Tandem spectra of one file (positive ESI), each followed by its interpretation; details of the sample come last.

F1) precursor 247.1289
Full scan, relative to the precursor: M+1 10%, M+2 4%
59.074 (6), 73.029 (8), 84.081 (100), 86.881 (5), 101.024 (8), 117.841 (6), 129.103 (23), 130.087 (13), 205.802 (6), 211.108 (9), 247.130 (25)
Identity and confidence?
[M+H]+ of C10H18N2O5; best candidate, uncertain: 6-amino-2-(3-carboxypropanoylamino)hexanoic acid, NCCCCC(NC(=O)CCC(=O)O)C(=O)O. Likely class: Carboxylic acids and derivatives. Eluted at 68 s. CE 35.
Fragment ions: 73.029 C3H5O2+ | 84.081 C5H10N+ | 101.024 C4H5O3+ | 129.103 C6H13N2O+ | 130.087 C6H12NO2+ | 211.108 C10H15N2O3+ (loss of 2 H2O) | 247.130 C10H19N2O5+ precursor
Ranked candidates for C10H18N2O5 [M+H]+: 6-amino-2-(3-carboxypropanoylamino)hexanoic acid, NCCCCC(NC(=O)CCC(=O)O)C(=O)O, p=0.70 | not listed, p=0.30

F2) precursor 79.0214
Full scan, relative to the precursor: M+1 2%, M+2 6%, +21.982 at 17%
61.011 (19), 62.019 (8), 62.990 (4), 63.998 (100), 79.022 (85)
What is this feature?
Likely Dimethyl sulfoxide, C[S+](C)[O-] or a close isomer (C2H6OS, [M+H]+). Eluted at 68 s. CE 35.
Fragment ions: 61.011 C2H5S+ (loss of H2O) | 79.022 C2H7OS+ precursor
Ranked candidates for C2H6OS [M+H]+: Dimethyl sulfoxide, C[S+](C)[O-], p=0.45 | not listed, p=0.55

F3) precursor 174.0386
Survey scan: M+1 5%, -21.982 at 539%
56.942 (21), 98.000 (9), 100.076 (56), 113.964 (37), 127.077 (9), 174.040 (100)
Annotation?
The ion is C5H5N5NaO+. This ion alone may not settle the call. Much of the strong signal is not assigned to this ion. Eluted at 71 s. CE 35.

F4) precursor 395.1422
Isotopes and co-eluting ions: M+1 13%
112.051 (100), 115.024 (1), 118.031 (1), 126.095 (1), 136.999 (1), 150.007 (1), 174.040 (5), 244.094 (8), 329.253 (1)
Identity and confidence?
Candidate ion formulas, none certain: C14H19N8O6+ (score 0.12, explains 80%). Small ions: 112.051 C4H6N3O+. Eluted at 71 s. CE 35.

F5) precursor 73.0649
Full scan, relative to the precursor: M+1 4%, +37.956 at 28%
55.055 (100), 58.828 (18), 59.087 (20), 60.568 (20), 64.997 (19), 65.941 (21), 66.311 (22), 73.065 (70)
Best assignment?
The ion is C4H9O+. Eluted at 71 s. CE 35.

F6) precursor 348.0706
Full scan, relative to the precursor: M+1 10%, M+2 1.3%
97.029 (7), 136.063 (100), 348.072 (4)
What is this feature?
Tentatively adenosine 5'-monophosphate, Nc1ncnc2c1ncn2C1OC(COP(=O)(O)O)C(O)C1O or a related isomer (C10H14N5O7P, [M+H]+). A better scan would help confirm this. Eluted at 72 s. CE 35.
Fragment ions: 97.029 C5H5O2+ | 136.063 C5H6N5+ | 348.072 C10H15N5O7P+ precursor
Ranked candidates for C10H14N5O7P [M+H]+: adenosine 5'-monophosphate, Nc1ncnc2c1ncn2C1OC(COP(=O)(O)O)C(O)C1O, p=0.37 | 2'-Adenylic acid, Nc1ncnc2c1ncn2C1OC(CO)C(O)C1OP(=O)(O)O, p=0.14 | 3'-AMP, Nc1ncnc2c1ncn2C1OC(CO)C(OP(=O)(O)O)C1O, p=0.04 | Alpha-adenosine monophosphate, Nc1ncnc2ncn(C3OC(COP(=O)(O)O)C(O)C3O)c12, p=0.03 | N=c1ncn(C2OC(COP(=O)(O)O)C(O)C2O)c2nc[nH]c12, p=0.03 | not listed, p=0.39

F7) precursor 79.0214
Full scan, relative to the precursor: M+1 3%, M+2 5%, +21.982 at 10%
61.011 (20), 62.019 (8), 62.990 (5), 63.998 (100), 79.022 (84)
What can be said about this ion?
Dimethyl sulfoxide, C[S+](C)[O-]; C2H6OS, [M+H]+. No standard was run. Eluted at 72 s. CE 35.
Fragment ions: 61.011 C2H5S+ (loss of H2O) | 62.990 CH3OS+ (loss of CH4) | 79.022 C2H7OS+ precursor
Ranked candidates for C2H6OS [M+H]+: Dimethyl sulfoxide, C[S+](C)[O-], p=0.90 | not listed, p=0.10

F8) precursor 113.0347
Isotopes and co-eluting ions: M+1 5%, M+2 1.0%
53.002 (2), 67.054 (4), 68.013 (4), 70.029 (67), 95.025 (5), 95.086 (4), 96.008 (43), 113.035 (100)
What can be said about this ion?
Likely Uracil, O=c1cc[nH]c(=O)[nH]1 or a close isomer (C4H4N2O2, [M+H]+). Eluted at 73 s. CE 35.
Fragment ions: 68.013 C3H2NO+ (loss of CH3NO) | 70.029 C3H4NO+ (loss of HNCO) | 95.025 C4H3N2O+ (loss of H2O) | 96.008 C4H2NO2+ (loss of NH3) | 113.035 C4H5N2O2+ precursor
Ranked candidates for C4H4N2O2 [M+H]+: Uracil, O=c1cc[nH]c(=O)[nH]1, p=0.47 | not listed, p=0.53

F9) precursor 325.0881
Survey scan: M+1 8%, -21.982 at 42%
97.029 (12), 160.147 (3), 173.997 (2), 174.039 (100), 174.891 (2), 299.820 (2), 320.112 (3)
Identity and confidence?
[2M+Na]+ of C5H5N5O, probably guanine, Nc1nc(O)c2[nH]cnc2n1. This ion alone may not settle the call. Eluted at 73 s. CE 35.
Fragment ions: 174.039 C5H5N5NaO+

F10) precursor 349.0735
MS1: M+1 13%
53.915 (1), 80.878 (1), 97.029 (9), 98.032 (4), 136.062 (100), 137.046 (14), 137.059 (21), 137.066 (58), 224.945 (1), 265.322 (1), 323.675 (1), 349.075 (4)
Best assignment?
Tentatively adenosine 5'-monophosphate, Nc1ncnc2c1ncn2C1OC(COP(=O)(O)O)C(O)C1O or a related isomer (C10H14N5O7P, [M+H]+). What was isolated is the M+1 isotope of that ion. Eluted at 73 s. CE 35.

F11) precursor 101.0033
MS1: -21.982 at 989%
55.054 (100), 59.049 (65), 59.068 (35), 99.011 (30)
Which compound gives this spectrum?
The ion is C2H6NaOS+. This ion alone may not settle the call. Much of the strong signal is not assigned to this ion. Eluted at 73 s. CE 35.

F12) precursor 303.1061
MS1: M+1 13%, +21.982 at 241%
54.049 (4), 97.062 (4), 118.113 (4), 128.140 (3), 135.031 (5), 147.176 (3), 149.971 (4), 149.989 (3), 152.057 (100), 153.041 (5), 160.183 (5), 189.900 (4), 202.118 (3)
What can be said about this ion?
[2M+H]+ of C5H5N5O, probably guanine, Nc1nc(O)c2[nH]cnc2n1. Likely class: Imidazopyrimidines. This ion alone may not settle the call. Eluted at 73 s. CE 35.
Fragment ions: 135.031 C5H3N4O+ (piece *c1nc(O)c2[nH]cnc2n1) | 152.057 C5H6N5O+ | 153.041 C5H5N4O2+

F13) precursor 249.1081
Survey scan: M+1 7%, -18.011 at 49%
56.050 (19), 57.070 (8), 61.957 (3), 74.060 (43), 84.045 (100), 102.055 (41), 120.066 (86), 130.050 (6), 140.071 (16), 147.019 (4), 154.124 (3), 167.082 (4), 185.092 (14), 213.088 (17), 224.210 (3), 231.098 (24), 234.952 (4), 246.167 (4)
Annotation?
[M+H]+ of C9H16N2O6, probably gamma-glutamylthreonine, CC(O)C(NC(=O)CCC(N)C(=O)O)C(=O)O. Likely class: Carboxylic acids and derivatives. Eluted at 74 s. CE 35.
Fragment ions: 56.050 C3H6N+ | 57.070 C4H9+ | 74.060 C3H8NO+ | 84.045 C4H6NO+ | 102.055 C4H8NO2+ (piece *CCC(N)C(=O)O) | 120.066 C4H10NO3+ (piece *NC(C(=O)O)C(C)O) | 130.050 C5H8NO3+ (piece *C(=O)CCC(N)C(=O)O) | 140.071 C7H10NO2+ | 185.092 C8H13N2O3+ (loss of CH2O2 + H2O) | 213.088 C9H13N2O4+ (loss of 2 H2O) | 231.098 C9H15N2O5+ (loss of H2O)
Ranked candidates for C9H16N2O6 [M+H]+: gamma-glutamylthreonine, CC(O)C(NC(=O)CCC(N)C(=O)O)C(=O)O, p=0.76 | not listed, p=0.24

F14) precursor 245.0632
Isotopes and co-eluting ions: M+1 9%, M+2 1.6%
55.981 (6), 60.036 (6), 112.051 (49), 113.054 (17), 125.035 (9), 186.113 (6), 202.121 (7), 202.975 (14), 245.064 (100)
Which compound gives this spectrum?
Small ions: 125.035 C5H5N2O2+, 112.051 C4H6N3O+. Eluted at 74 s. CE 35.

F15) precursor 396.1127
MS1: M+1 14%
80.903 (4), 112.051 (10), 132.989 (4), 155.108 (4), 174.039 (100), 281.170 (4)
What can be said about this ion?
Candidate ion formulas, none certain: C13H19N5NaO8+ (score 0.11, explains 82%). Small ions: 112.051 C4H6N3O+. Eluted at 74 s. CE 35.

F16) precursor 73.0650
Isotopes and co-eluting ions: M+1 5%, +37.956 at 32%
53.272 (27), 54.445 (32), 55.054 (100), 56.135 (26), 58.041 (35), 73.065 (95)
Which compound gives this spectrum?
C4H9O+; most likely C4H8O as [M+H]+. No structure assigned. Eluted at 77 s. CE 35.
Fragment ions: 55.054 C4H7+ (loss of H2O) | 73.065 C4H9O+ precursor
Ranked candidates for C4H8O [M+H]+: Butanone, CCC(C)=O, p=0.47 | 2-methylpropanal, CC(C)C=O, p=0.11 | not listed, p=0.42

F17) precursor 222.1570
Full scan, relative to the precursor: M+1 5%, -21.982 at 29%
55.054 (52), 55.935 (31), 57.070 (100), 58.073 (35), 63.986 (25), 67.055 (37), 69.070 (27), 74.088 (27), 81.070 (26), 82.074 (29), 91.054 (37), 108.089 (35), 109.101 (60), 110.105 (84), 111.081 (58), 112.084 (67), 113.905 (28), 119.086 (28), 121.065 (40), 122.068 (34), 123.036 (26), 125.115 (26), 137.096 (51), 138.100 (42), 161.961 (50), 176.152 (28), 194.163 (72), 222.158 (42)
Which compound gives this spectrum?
The ion is C14H21O2+. What was isolated is the M+1 isotope of that ion. Eluted at 77 s. CE 35.

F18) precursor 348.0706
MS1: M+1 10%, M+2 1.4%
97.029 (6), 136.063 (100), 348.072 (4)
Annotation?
Tentatively adenosine 5'-monophosphate, Nc1ncnc2c1ncn2C1OC(COP(=O)(O)O)C(O)C1O or a related isomer (C10H14N5O7P, [M+H]+). Eluted at 77 s. CE 35.
Fragment ions: 97.029 C5H5O2+ | 136.063 C5H6N5+ | 348.072 C10H15N5O7P+ precursor
Ranked candidates: adenosine 5'-monophosphate, Nc1ncnc2c1ncn2C1OC(COP(=O)(O)O)C(O)C1O as [M+H]+, p=0.41 | 2'-Adenylic acid, Nc1ncnc2c1ncn2C1OC(CO)C(O)C1OP(=O)(O)O as [M+H]+, p=0.11 | 3'-AMP, Nc1ncnc2c1ncn2C1OC(CO)C(OP(=O)(O)O)C1O as [M+H]+, p=0.05 | Alpha-adenosine monophosphate, Nc1ncnc2ncn(C3OC(COP(=O)(O)O)C(O)C3O)c12 as [M+H]+, p=0.04 | Nc1ncnc2c1ncn2C1OC(CO)C(O[P+](O)(O)O)C1O as [M]+, p=0.04 | not listed, p=0.35

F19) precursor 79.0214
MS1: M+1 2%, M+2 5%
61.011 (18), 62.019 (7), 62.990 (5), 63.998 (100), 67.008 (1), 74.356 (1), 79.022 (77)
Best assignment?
Dimethyl sulfoxide, C[S+](C)[O-]; C2H6OS, [M+H]+. No standard was run. Eluted at 78 s. CE 35.
Fragment ions: 61.011 C2H5S+ (loss of H2O) | 62.990 CH3OS+ (loss of CH4) | 79.022 C2H7OS+ precursor
Ranked candidates for C2H6OS [M+H]+: Dimethyl sulfoxide, C[S+](C)[O-], p=0.90 | not listed, p=0.10

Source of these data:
Organism: Vibrio cholerae
Mass spectrometer: Thermo Fusion Orbitrap
Material: bacterial cells
Method: rp pos
Strain: N16961 background
This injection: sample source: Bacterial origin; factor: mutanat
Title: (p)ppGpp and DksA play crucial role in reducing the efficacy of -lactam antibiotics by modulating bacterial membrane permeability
